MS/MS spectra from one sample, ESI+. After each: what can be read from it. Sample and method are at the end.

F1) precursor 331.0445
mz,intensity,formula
179.0347,999,C9H7O4+ loss of C7H4O4
79.0171,125,C5H3O+
100.8562,125,
95.0856,117,
331.0424,108,precursor
107.0142,101,
153.0270,95,
189.1102,82,
121.1002,75,
95.0474,63,
219.1731,60,
196.9901,56,
287.0289,47,
Ion C16H11O8+, likely [M+H]+ of C16H10O8; structure open. A better scan would help confirm this. Eluted at 8.4 min.

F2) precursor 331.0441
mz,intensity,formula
179.0332,999,C9H7O4+ loss of C7H4O4
79.0197,140,
153.0186,129,C7H5O4+ loss of C9H6O4
122.0349,73,
153.0564,65,
175.0416,55,
180.0432,53,
125.1342,46,
133.0246,42,
123.1607,32,
Ion formula probably C16H11O8+. A better scan would help confirm this. Eluted at 8.4 min.

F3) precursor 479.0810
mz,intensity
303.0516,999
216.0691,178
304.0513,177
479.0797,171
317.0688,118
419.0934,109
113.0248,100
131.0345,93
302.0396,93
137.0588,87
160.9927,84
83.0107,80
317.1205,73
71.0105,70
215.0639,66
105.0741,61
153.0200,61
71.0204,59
Composition C21H19O13+; not identified further. Eluted at 8.4 min.

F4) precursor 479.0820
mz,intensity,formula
303.0497,999,C15H11O7+ loss of C6H8O6
304.0550,139,
302.0473,117,
305.0578,82,
317.0702,64,
229.0514,57,
419.0935,51,
159.0275,49,C6H7O5+
209.1311,48,
257.0451,48,C14H9O5+
302.7264,44,
216.1189,43,
337.2184,42,
123.0449,40,C7H7O2+
163.0720,40,
235.0358,39,
151.0392,37,
153.0645,34,
[M+H]+ of C21H18O13; a weak lead is Quercetin-3-O-glucuronide, O=C(O)C1OC(Oc2c(-c3ccc(O)c(O)c3)oc3cc(O)cc(O)c3c2=O)C(O)C(O)C1O or something close to it. Eluted at 8.4 min.

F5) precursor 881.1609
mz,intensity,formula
153.0175,999,C7H5O4+
271.0601,344,C15H11O5+
123.0444,287,C7H7O2+
247.0575,189,
441.0816,165,
283.0590,150,
153.0471,115,
409.0856,96,
711.1371,88,
295.0577,84,
311.0559,74,
179.0330,72,C9H7O4+
301.0674,72,
289.0730,71,C12H17O6S+
433.0959,71,
272.0696,68,
712.1464,67,
331.0484,66,
Ion formula probably C34H41O25S+. A better scan would help confirm this. Eluted at 8.5 min.

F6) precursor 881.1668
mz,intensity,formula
153.0184,999,C7H5O4+
271.0609,240,
441.0889,168,
393.0937,142,
283.0592,124,C16H11O5+
409.0898,123,
154.0195,107,
289.0650,102,
295.0509,81,C6H15O13+
391.0786,80,
123.0441,75,C7H7O2+
419.0703,75,
127.0370,70,
163.0394,68,C9H7O3+
167.0670,63,
420.7924,63,
295.0787,62,
407.0547,58,
Ion formula probably C34H41O25S+. A better scan would help confirm this. Eluted at 8.6 min.

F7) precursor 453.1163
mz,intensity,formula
139.0388,999,C7H7O3+
163.0391,191,C9H7O3+
123.0430,154,C7H7O2+
325.0009,142,
57.9563,138,
85.0265,102,
151.0361,93,
266.9692,89,
309.0335,89,
343.0099,87,
117.0321,80,C8H5O+
71.0475,67,
306.1051,58,
Ion C24H21O9+, likely [M+H]+ of C24H20O9; structure open. Class: Flavonoids. Eluted at 8.7 min.
Structure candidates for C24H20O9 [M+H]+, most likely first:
O=C(C=Cc1ccc(O)c(O)c1)OC1Cc2c(O)cc(O)cc2OC1c1ccc(O)c(O)c1: 51%
Cinchonain-Ib, O=C1CC(c2ccc(O)c(O)c2)c2c(cc(O)c3c2OC(c2ccc(O)c(O)c2)C(O)C3)O1: 3%
not listed: 46%

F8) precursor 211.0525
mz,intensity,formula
179.0275,999,C8H7N2OS+ loss of CH4O
131.0611,271,C8H7N2+ loss of CH4O2S
104.0479,214,C7H6N+ loss of C2H5NO2S
119.0621,190,
161.0197,171,
88.0748,169,
151.0305,153,
133.0519,116,C8H7NO+•
180.0270,111,
181.0903,111,
78.9844,108,CH3O2S+ loss of C8H8N2
106.0280,108,C6H4NO+ loss of C3H7NOS
46.0357,97,
77.0377,97,C6H5+ loss of C3H6N2O2S
92.0523,95,
106.0608,92,
107.0600,84,C6H7N2+ loss of C3H4O2S
69.0687,82,C5H9+ loss of C4H2N2O2S
Ion C9H11N2O2S+, likely [M+H]+ of C9H10N2O2S; structure open. Eluted at 8.7 min.

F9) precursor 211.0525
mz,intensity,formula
179.0267,999,C8H7N2OS+ loss of CH4O
180.0307,207,
131.0596,198,C8H7N2+ loss of CH4O2S
104.0478,188,
117.0433,139,C7H5N2+ loss of C2H6O2S
77.0592,127,
91.0433,122,
135.0542,109,C7H7N2O+ loss of C2H4OS
77.0402,102,
119.0590,90,C7H7N2+ loss of C2H4O2S
114.0332,87,
132.0607,83,
135.0314,81,
57.0347,78,
90.0370,76,C3H8NS+ loss of C6H3NO2
149.0275,76,
148.0643,74,
130.0435,72,
Ion C9H11N2O2S+, likely [M+H]+ of C9H10N2O2S; structure open. Eluted at 8.7 min.

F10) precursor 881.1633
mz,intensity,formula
153.0185,999,C7H5O4+
271.0600,194,C15H11O5+
441.0894,162,
154.0250,154,C7H6O4+•
139.0380,139,C7H7O3+
123.0453,133,
303.0517,129,C12H15O7S+
248.0703,127,
259.0969,93,C15H15O4+
563.1164,93,C26H27O12S+
415.0813,89,
179.0334,73,C9H7O4+
313.0779,69,C10H17O11+
403.0716,69,
125.0252,67,C3H9O3S+
233.0507,67,C5H13O10+
421.0900,67,
449.0873,67,
Ion formula probably C34H41O25S+. A better scan would help confirm this. Eluted at 8.7 min.

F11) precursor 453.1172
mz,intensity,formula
139.0384,999,C7H7O3+
163.0390,284,C9H7O3+
123.0434,280,C7H7O2+
165.0982,118,
164.0402,95,
325.9997,88,
189.0510,73,
138.9243,71,
287.0525,54,C15H11O6+ loss of C9H10O3
87.0441,50,C4H7O2+
Ion C24H21O9+, likely [M+H]+ of C24H20O9; structure open. Class: Flavonoids. Eluted at 8.7 min.
Structure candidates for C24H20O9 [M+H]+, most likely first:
O=C(C=Cc1ccc(O)c(O)c1)OC1Cc2c(O)cc(O)cc2OC1c1ccc(O)c(O)c1: 51%
Cinchonain-Ib, O=C1CC(c2ccc(O)c(O)c2)c2c(cc(O)c3c2OC(c2ccc(O)c(O)c2)C(O)C3)O1: 3%
not listed: 46%

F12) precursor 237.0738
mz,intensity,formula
177.0551,999,C10H9O3+ loss of C2H4O2
163.0389,216,C9H7O3+ loss of C3H6O2
107.0497,214,C7H7O+ loss of C5H6O4
170.8871,182,
178.0573,167,
107.0121,126,
77.0388,113,C6H5+ loss of C6H8O5
79.0527,107,
138.0265,107,
93.0706,105,C7H9+ loss of C5H4O5
121.0378,103,
136.0170,101,
205.0469,101,
55.0561,98,
69.0734,94,
147.9553,94,
121.0646,88,C8H9O+ loss of C4H4O4
137.0232,79,C7H5O3+ loss of C5H8O2
Ion formula probably C12H13O5+. A better scan would help confirm this. Eluted at 8.7 min.

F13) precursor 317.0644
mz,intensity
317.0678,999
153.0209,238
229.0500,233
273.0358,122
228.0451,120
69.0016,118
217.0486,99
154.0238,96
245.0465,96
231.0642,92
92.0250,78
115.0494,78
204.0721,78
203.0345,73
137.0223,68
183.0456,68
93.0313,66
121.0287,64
Losses from the precursor: C3H2O3 to 231.0642. By mass alone: 115.0494 C4H7N2O2+. Eluted at 8.7 min.

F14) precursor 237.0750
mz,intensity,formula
177.0540,999,C10H9O3+ loss of C2H4O2
163.0405,501,
178.0567,264,
137.0230,214,C7H5O3+ loss of C5H8O2
107.0500,98,C7H7O+ loss of C5H6O4
176.9552,98,
164.0450,79,
81.0329,75,C5H5O+ loss of C7H8O4
89.0206,71,
121.0630,69,
117.0349,66,
121.0406,63,
131.0880,63,
79.0533,62,C6H7+ loss of C6H6O5
138.0242,62,
91.0197,58,
145.0375,58,
122.0652,56,
Ion formula probably C12H13O5+. A better scan would help confirm this. Eluted at 8.7 min.

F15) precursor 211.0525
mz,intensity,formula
179.0274,999,C8H7N2OS+ loss of CH4O
151.0323,376,C7H7N2S+ loss of C2H4O2
131.0592,339,C8H7N2+ loss of CH4O2S
180.0305,288,
104.0495,202,C7H6N+ loss of C2H5NO2S
92.0482,163,C6H6N+ loss of C3H5NO2S
120.0446,147,C7H6NO+ loss of C2H5NOS
120.0674,122,C7H8N2+•
179.0601,119,
91.0416,114,C6H5N+•
149.0180,114,
150.0239,114,C7H6N2S+•
78.9847,105,CH3O2S+ loss of C8H8N2
135.0145,94,
80.0527,92,
106.0512,92,
181.0238,80,
90.0346,73,C6H4N+ loss of C3H7NO2S
Ion C9H11N2O2S+, likely [M+H]+ of C9H10N2O2S; structure open. Eluted at 8.8 min.

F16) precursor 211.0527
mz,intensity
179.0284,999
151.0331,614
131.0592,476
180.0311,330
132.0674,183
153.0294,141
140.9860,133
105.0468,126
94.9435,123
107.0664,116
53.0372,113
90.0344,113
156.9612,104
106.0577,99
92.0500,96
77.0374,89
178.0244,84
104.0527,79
Ion formula probably C9H11N2O2S+. A better scan would help confirm this. Eluted at 8.8 min.

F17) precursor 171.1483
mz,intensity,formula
46.0645,999,C2H8N+ loss of C7H11NO
72.0447,713,C3H6NO+ loss of C6H13N
55.0540,363,C4H7+ loss of C5H12N2O
89.0714,284,C3H9N2O+ loss of C6H10
83.0865,204,C6H11+ loss of C3H8N2O
171.1479,191,precursor
88.9639,125,
72.0607,114,
69.0441,101,C3H5N2+ loss of C6H14O
56.0138,56,C2H2NO+ loss of C7H17N
67.9324,43,
Likely 3-Cyclohexyl-1,1-dimethylurea, CN(C)C(=O)NC1CCCCC1 (C9H18N2O, [M+H]+). Class: Organic carbonic acids and derivatives. Eluted at 8.9 min.
Structure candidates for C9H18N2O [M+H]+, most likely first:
3-Cyclohexyl-1,1-dimethylurea, CN(C)C(=O)NC1CCCCC1: 81%
not listed: 19%

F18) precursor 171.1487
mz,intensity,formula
46.0648,999,C2H8N+ loss of C7H11NO
72.0444,617,C3H6NO+ loss of C6H13N
89.0706,521,C3H9N2O+ loss of C6H10
55.0541,501,C4H7+ loss of C5H12N2O
83.0846,395,C6H11+ loss of C3H8N2O
71.9358,96,
83.1007,89,
55.0668,87,
73.0472,82,
116.9859,81,
59.9201,59,
70.0300,54,
93.0583,50,
112.9550,45,
82.8857,39,
Likely 3-Cyclohexyl-1,1-dimethylurea, CN(C)C(=O)NC1CCCCC1 (C9H18N2O, [M+H]+). Class: Organic carbonic acids and derivatives. Eluted at 8.9 min.
Structure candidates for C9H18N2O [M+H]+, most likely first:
3-Cyclohexyl-1,1-dimethylurea, CN(C)C(=O)NC1CCCCC1: 80%
not listed: 20%

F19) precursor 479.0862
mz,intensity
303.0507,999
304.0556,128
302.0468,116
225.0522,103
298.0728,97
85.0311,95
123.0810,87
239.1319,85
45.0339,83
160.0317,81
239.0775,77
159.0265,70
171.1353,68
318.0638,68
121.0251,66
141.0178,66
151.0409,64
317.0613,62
By mass alone: 123.0810 C8H11O+, 45.0339 C2H5O+. Eluted at 8.9 min.

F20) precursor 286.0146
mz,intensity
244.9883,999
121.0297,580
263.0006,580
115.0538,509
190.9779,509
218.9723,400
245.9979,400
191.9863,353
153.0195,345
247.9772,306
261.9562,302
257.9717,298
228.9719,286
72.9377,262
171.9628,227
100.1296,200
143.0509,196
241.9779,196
Not annotated. Eluted at 9.1 min.

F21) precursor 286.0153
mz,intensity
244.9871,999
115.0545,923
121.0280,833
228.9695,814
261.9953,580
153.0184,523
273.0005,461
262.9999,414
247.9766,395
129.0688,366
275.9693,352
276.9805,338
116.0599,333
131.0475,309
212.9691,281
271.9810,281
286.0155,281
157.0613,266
Ranked ion formulas (unconfirmed): C8H11Cl2FN3O3+, score 0.20. Eluted at 9.1 min.

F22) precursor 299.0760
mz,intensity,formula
153.0182,999,C7H5O4+ loss of C6H10O4
154.0223,191,
125.0227,111,C6H5O3+ loss of C7H10O5
111.0450,106,
143.0329,83,C6H7O4+ loss of C7H8O4
196.7836,50,
181.0160,49,
207.0297,46,C10H7O5+ loss of C3H8O3
281.0672,44,
173.0553,43,
191.0705,43,C11H11O3+ loss of C2H4O5
107.0141,41,
97.0279,39,
125.0473,39,
193.0546,39,
212.1211,39,
242.9862,39,
85.0273,38,
Ion formula probably C13H15O8+. A better scan would help confirm this. Eluted at 9.1 min.

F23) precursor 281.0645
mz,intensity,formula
153.0182,999,C7H5O4+ loss of C6H8O3
107.0105,225,
125.0197,169,
154.0195,149,
79.0187,110,C5H3O+
114.0888,99,
144.9857,96,
149.1329,96,
145.0604,92,
111.0449,85,C6H7O2+ loss of C7H6O5
153.0830,85,
121.0398,72,
244.0092,72,
126.0258,70,
165.9965,68,
229.9898,68,
97.0274,66,C5H5O2+ loss of C8H8O5
147.0432,66,C9H7O2+ loss of C4H6O5
Ion C13H13O7+, likely [M+H]+ of C13H12O7; structure open. Eluted at 9.1 min.

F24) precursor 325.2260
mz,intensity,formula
91.0539,999,C7H7+
86.0958,753,C5H12N+
233.1659,386,C14H21N2O+ loss of C7H8
325.2285,212,precursor
234.1664,191,
260.9842,106,
84.0808,96,C5H10N+
92.0577,96,
270.9808,73,
242.9800,66,
233.0949,57,
81.0681,49,
233.1999,49,C15H25N2+ loss of C6H4O
72.0806,45,C4H10N+
86.1171,44,
221.2384,42,
81.0859,41,
91.0875,41,C3H11N2O+
[M]+ of C21H29N2O; probably Denatonium, CC[N+](CC)(CC(=O)Nc1c(C)cccc1C)Cc1ccccc1 or a near isomer. Eluted at 9.1 min.
Structure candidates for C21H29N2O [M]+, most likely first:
Denatonium, CC[N+](CC)(CC(=O)Nc1c(C)cccc1C)Cc1ccccc1: 42%
not listed: 58%

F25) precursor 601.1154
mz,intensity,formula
153.0184,999,C7H5O4+
345.0596,396,C17H13O8+
327.0514,274,C17H11O7+
299.0775,238,C13H15O8+
449.1129,214,
315.0465,212,
497.0753,158,
395.0738,121,C21H15O8+
450.1122,110,
346.0684,104,C17H14O8+•
367.0817,102,C20H15O7+
431.0930,93,C21H19O10+ loss of C7H6O5
281.0680,88,
121.0964,83,
137.0250,65,
431.1288,61,
328.0564,59,
164.0395,56,
[M+H]+ of C28H24O15; a weak lead is 2''-O-Galloylquercitrin, CC1OC(Oc2c(-c3ccc(O)c(O)c3)oc3cc(O)cc(O)c3c2=O)C(OC(=O)c2cc(O)c(O)c(O)c2)C(O)C1O or something close to it. Eluted at 9.2 min.

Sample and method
Source: Nepenthes x ventrata
MS platform: Bruker Daltonics maXis series
Study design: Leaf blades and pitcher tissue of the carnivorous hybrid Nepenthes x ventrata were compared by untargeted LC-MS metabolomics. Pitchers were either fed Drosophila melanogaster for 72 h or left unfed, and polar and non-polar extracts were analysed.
Material: leaf blade
Time: 72 h
Treatment: untreated (no prey)
Extract: polar (methanol buffer)
Method: concentrated injection, positive mode
Title: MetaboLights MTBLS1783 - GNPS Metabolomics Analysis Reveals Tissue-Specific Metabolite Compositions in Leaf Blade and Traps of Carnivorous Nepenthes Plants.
Keywords: GNPS Metabolomics MetaboLights
